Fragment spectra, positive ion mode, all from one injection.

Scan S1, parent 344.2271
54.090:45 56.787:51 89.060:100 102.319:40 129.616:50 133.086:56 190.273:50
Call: C14H30O8, seen as [M+NH4]+; assigned to heptaethylene glycol, OCCOCCOCCOCCOCCOCCOCCO. Some main peaks are unassigned, so the spectrum may be mixed. Observed at 93 s. Collision energy 50.

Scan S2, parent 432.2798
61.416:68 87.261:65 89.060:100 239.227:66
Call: Ion formula C18H42NO10+; adduct and structure open. A better scan would help confirm this. Observed at 93 s. Collision energy 50.

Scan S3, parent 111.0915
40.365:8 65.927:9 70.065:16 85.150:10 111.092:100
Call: Ion formula C6H11N2+; adduct and structure open. A better scan would help confirm this. Observed at 93 s. Collision energy 50.

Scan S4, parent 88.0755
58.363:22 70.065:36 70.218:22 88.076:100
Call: Ion formula C4H10NO+; adduct and structure open. A better scan would help confirm this. Observed at 93 s. Collision energy 50.

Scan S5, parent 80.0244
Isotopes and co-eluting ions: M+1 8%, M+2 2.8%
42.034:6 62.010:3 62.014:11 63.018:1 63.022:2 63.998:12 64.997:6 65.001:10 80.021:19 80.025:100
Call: Ion formula C2H7OS+; adduct and structure open. The selected precursor is its M+1 isotope peak. Observed at 93 s. Collision energy 50.

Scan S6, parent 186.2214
53.518:30 57.070:100[C4H9+] 122.686:26 186.222:41[C12H28N+ precursor]
Call: Ion formula C12H28N+; adduct and structure open. A better scan would help confirm this. Estimated probability 0.98. Observed at 94 s. Collision energy 50.

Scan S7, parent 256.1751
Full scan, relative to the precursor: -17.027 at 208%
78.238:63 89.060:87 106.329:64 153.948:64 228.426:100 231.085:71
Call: Ion formula probably C10H26NO6+. A better scan would help confirm this. Some main peaks are unassigned, so the spectrum may be mixed. Observed at 94 s. Collision energy 50.

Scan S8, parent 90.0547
43.091:8 43.162:8 44.049:100[C2H6N+ (CH2O2 lost)] 52.204:8 88.413:8 90.055:11[C3H8NO2+ precursor]
Call: Ion C3H8NO2+, likely [M+H]+ of C3H7NO2; structure open. A better scan would help confirm this. Estimated probability 0.78. Observed at 94 s. Collision energy 50.
Possible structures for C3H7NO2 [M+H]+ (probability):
  Alanine, CC(N)C(=O)O: 31%
  something else: 69%

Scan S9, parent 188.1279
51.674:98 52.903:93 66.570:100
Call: Ion formula probably C9H18NO3+. This ion alone may not settle the call. Some main peaks are unassigned, so the spectrum may be mixed. Observed at 94 s. Collision energy 50.

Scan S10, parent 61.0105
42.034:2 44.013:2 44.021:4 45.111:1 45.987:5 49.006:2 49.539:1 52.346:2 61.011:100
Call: Ion formula probably C2H5S+. This ion alone may not settle the call. Observed at 94 s. Collision energy 50.

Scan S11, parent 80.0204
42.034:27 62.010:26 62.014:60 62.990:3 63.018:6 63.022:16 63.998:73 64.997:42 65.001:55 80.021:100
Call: Neutral losses: H2O to 62.010. Formula: undetermined. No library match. The spectrum may be mixed. Observed at 94 s. Collision energy 50.

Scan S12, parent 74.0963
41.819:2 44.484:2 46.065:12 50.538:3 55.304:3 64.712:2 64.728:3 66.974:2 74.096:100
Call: Ion formula C4H12N+; adduct and structure open. A better scan would help confirm this. Observed at 95 s. Collision energy 50.

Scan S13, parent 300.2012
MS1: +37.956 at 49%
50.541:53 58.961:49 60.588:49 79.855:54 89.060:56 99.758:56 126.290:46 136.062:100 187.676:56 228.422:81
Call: Ion formula C12H30NO7+; adduct and structure open. A better scan would help confirm this. Some main peaks are unassigned, so the spectrum may be mixed. Observed at 95 s. Collision energy 50.

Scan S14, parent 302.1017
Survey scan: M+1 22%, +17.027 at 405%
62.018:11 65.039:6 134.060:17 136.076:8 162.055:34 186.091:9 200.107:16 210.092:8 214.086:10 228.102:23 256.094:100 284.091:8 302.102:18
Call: Ion C16H16NO5+, likely [M+H]+ of C16H15NO5; structure open. Observed at 95 s. Collision energy 50.

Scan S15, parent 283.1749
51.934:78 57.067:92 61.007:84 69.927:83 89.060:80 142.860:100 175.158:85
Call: Ion formula C12H27O7+; adduct and structure open. A better scan would help confirm this. Some main peaks are unassigned, so the spectrum may be mixed. Observed at 95 s. Collision energy 50.

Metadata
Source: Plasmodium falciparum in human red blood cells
Mass spectrometer: Thermo Orbitrap Exploris 240
This injection: health: infected; time: 12 h; material: red blood cells; dose: 41 µM; strain: PfD7-GFP; chromatography: HILIC; Atlantis Premier BEH Z-HILIC (100 x 2.1mm, 1.7um)
Study: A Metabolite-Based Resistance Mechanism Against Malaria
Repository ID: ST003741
